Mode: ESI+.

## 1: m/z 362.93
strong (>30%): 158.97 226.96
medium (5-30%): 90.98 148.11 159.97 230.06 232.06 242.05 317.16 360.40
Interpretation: Likely inorganic or metal-containing ion. This scan alone may not settle the call. tR 11.7 min.

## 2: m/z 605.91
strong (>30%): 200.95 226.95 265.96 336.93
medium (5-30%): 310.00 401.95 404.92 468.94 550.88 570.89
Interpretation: Likely inorganic or metal-containing ion. tR 12.3 min.

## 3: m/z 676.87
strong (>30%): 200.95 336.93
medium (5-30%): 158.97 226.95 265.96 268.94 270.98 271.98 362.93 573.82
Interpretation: Likely inorganic or metal-containing ion. tR 11.9 min.

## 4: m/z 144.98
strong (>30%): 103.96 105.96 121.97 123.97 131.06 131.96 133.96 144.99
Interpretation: Likely inorganic or metal-containing ion. tR 11.9 min.

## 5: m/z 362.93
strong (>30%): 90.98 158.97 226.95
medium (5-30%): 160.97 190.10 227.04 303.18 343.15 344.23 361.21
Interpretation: Likely inorganic or metal-containing ion. This scan alone may not settle the call. tR 12.2 min.

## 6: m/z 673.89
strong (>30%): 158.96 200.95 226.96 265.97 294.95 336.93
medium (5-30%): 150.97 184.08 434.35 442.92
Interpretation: Likely inorganic or metal-containing ion. tR 12.2 min.

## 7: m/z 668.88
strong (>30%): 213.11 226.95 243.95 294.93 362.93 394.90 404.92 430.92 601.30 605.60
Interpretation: Likely inorganic or metal-containing ion. tR 12.4 min.

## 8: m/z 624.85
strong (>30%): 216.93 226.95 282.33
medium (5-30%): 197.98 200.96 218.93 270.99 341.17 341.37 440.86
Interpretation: Likely inorganic or metal-containing ion. tR 11.8 min.

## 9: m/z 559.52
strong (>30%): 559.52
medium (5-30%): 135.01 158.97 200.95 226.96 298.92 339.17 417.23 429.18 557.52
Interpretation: Likely inorganic or metal-containing ion. tR 11.9 min.

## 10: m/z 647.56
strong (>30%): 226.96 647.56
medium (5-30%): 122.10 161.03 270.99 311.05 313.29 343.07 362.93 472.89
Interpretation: Likely inorganic or metal-containing ion. tR 11.7 min.

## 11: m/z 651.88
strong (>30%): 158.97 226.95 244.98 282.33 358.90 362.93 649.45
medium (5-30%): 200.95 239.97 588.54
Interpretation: Likely inorganic or metal-containing ion. tR 12.1 min.

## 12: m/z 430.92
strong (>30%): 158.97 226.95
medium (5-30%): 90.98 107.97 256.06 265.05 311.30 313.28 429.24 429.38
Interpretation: Likely inorganic or metal-containing ion. tR 12.1 min.

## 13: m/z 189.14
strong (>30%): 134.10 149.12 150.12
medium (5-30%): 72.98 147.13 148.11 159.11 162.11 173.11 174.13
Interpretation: The ion is C12H17N2+. This scan alone may not settle the call. tR 12.1 min.

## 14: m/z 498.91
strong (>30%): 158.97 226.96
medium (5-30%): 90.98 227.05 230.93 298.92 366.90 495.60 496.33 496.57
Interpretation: Likely inorganic or metal-containing ion. tR 12.1 min.

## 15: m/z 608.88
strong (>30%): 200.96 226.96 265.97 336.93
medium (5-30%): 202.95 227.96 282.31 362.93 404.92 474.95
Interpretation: Likely inorganic or metal-containing ion. tR 12.1 min.

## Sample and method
Sample origin: Homo sapiens
Acquired on: maXis
Preparation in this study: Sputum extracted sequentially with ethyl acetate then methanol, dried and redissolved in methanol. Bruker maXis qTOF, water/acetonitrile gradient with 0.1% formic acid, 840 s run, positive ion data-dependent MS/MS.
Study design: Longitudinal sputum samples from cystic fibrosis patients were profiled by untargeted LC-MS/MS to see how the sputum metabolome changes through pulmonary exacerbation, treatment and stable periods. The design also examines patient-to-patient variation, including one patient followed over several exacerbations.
This injection: material: sputum; clinical group: cystic fibrosis; method: Bruker maXis qTOF, positive mode, LC-MS/MS; extract: ethyl acetate then methanol
Data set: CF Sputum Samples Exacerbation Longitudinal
